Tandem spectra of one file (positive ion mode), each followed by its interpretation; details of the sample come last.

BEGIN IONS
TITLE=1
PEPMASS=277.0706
117.071 6 C9H9+
141.071 10
144.061 6
159.083 7
185.059 22 C12H9O2+ loss of C2H4O4
186.062 7
187.073 14
202.105 15
213.055 52 C13H9O3+ loss of CH2O2 + H2O
215.070 90 C13H11O3+ loss of CH2O3
216.074 18
231.065 100 C13H11O4+ loss of CH2O2
232.068 13
259.062 7 C14H11O5+ loss of H2O
END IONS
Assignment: C14H13O6+; most likely C14H12O6 as [M+H]+. No structure assigned. tR 222 s.

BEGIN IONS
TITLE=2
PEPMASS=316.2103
102.092 41 C5H12NO+
107.051 8
115.040 15 C5H7O3+
128.109 15
134.061 15 C8H8NO+
152.072 8 C8H10NO2+
159.032 9
159.068 33 C10H9NO+•
176.091 13 C7H14NO4+
216.125 100 C10H18NO4+
260.060 41
261.059 13
262.055 16
316.214 24 C16H30NO5+ precursor
END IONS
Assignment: Tentatively COC(=O)CCC(=O)OCCN1C(C)(C)CC(O)CC1(C)C (C16H29NO5, [M+H]+). tR 87 s.
Possible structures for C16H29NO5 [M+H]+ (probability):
COC(=O)CCC(=O)OCCN1C(C)(C)CC(O)CC1(C)C 58%
something else 42%

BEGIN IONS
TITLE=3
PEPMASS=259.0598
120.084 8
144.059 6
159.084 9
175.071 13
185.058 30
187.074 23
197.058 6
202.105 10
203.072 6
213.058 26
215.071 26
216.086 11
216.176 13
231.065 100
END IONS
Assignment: C14H11O5+; most likely C14H10O5 as [M+H]+. No structure assigned. tR 221 s.

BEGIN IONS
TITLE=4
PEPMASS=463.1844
152.069 4 C6H11NNaO2+
190.160 8 C13H20N+
199.043 4
202.109 4 C9H16NO4+
202.162 3
277.189 8
287.136 6 C14H20N2NaO3+
331.210 4
392.230 3
393.239 5
418.281 4
419.268 8
448.160 10 C23H25N2NaO6+•
463.183 100 C24H28N2NaO6+ precursor
END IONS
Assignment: Tentatively Diferuloyl putrescine, COc1cc(C=CC(=O)NCCCCNC(=O)C=Cc2ccc(O)c(OC)c2)ccc1O or a related isomer (C24H28N2O6, [M+Na]+). Another ion of the same compound would help confirm this. tR 223 s.

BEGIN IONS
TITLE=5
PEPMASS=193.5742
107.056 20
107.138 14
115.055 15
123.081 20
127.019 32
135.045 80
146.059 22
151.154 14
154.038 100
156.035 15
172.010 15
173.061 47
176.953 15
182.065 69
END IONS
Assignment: Not annotated. tR 203 s.

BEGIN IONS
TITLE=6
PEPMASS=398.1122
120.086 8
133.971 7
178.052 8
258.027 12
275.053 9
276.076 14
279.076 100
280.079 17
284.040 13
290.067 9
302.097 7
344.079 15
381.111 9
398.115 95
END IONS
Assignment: Not annotated. tR 214 s.

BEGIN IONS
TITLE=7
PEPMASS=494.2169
109.104 9
133.103 27
142.036 9
144.011 18 C5H6NO2S+
151.112 17 C10H15O+
162.022 100 C5H8NO3S+
163.027 8
169.121 25
227.107 21
239.083 13 C14H11N2O2+
244.132 11
245.119 24 C15H17O3+
345.144 10 C18H21N2O5+
365.167 13
END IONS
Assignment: C20H36N3O9S+; most likely C20H35N3O9S as [M+H]+. No structure assigned. tR 176 s.
Possible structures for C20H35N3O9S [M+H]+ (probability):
NC(CCC(=O)NC(CSC(CCCCCCCO)CC(=O)O)C(=O)NCC(=O)O)C(=O)O (in silico) 18%
something else 82%

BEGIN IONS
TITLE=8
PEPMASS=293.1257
102.093 4
120.080 1
123.118 3
145.051 5
159.065 2
202.108 7
203.108 1
216.122 3
236.056 100 C12H9N2NaO2+•
237.060 18
238.057 2
245.152 1
284.182 1
293.126 58 C16H18N2NaO2+ precursor
END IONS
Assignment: Tentatively Quinolactacin A, CCC(C)C1N=C(O)c2c1n(C)c1ccccc1c2=O (C16H18N2O2, [M+Na]+). tR 204 s.
Possible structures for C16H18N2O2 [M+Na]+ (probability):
Quinolactacin A, CCC(C)C1N=C(O)c2c1n(C)c1ccccc1c2=O 60%
Quinolactacin E, CC(C)CC1NC(=O)c2c1n(C)c1ccccc1c2=O 14%
something else 26%

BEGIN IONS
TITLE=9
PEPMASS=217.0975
98.060 12 C5H8NO+
108.045 9 C6H6NO+
120.048 27
144.080 16
154.064 22
171.091 26 C11H11N2+ loss of CH2O2
172.076 100 C11H10NO+ loss of CH3NO
173.083 10 C11H11NO+•
182.062 34
182.092 8
189.103 18 C11H13N2O+ loss of CO
199.088 34 C12H11N2O+ loss of H2O
200.071 59 C12H10NO2+ loss of NH3
217.098 76 C12H13N2O2+ precursor
END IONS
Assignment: C12H13N2O2+; most likely C12H12N2O2 as [M+H]+. No structure assigned. tR 160 s.

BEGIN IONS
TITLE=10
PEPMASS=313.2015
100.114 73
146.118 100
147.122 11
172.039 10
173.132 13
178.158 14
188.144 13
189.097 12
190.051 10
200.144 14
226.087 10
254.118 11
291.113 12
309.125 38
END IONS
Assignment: Small ions: 146.118 C7H16NO2+. tR 204 s.

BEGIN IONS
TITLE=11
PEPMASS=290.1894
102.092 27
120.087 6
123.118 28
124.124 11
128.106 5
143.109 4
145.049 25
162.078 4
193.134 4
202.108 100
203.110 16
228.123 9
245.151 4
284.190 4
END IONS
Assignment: Small ions: 123.118 C9H15+, 102.092 C5H12NO+. tR 179 s.

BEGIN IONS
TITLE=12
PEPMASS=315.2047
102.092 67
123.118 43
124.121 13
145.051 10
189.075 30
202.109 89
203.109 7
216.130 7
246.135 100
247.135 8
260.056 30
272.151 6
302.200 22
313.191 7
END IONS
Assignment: Small ions: 123.118 C9H15+, 102.092 C5H12NO+. tR 161 s.

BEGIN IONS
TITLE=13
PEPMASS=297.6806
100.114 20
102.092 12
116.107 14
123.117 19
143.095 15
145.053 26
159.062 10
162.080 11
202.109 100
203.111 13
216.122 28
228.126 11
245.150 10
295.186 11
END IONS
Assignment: Not annotated. tR 209 s.

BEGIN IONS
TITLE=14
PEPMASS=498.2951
202.107 11 C9H16NO4+
216.127 10
231.061 6
257.069 8
275.079 24 C14H13NO5+•
285.181 7 C14H25N2O4+
391.206 7
409.211 6 C24H29N2O4+ loss of C4H11NO
413.205 10
449.243 100 C27H33N2O4+ loss of CH7NO
450.245 37
467.253 80 C27H35N2O5+ loss of CH5N
468.252 26 C26H34N3O5+ loss of C2H6
498.294 54 C28H40N3O5+ precursor
END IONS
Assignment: Best ion formula, uncertain: C28H40N3O5+. tR 218 s.

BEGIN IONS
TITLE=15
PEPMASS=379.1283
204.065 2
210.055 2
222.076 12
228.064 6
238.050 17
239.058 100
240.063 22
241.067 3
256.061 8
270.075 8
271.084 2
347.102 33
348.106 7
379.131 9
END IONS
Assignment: Likely metal adduct ion. tR 191 s.

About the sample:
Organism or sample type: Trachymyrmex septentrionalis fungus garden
Acquired on: maXis
Method: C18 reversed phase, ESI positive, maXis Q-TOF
Extract: dichloromethane:methanol 2:1
Material: ant trash material
Data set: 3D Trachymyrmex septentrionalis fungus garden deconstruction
